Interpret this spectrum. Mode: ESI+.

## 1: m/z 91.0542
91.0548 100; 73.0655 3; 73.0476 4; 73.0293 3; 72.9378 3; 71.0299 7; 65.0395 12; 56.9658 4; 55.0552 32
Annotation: Ion formula C7H7+; adduct and structure open. Observed at 11.5 min.

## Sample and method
Sample origin: Mus musculus
Mass spectrometer: Q-Exactive
Preparation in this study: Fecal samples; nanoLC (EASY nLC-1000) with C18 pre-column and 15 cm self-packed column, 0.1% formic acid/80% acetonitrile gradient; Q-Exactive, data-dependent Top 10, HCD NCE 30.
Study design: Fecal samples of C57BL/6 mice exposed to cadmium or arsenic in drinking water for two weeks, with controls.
Run details: method: nanoLC Q-Exactive positive DDA; strain: C57BL/6; time: 2 weeks exposure; material: feces; medium: drinking water
Dataset: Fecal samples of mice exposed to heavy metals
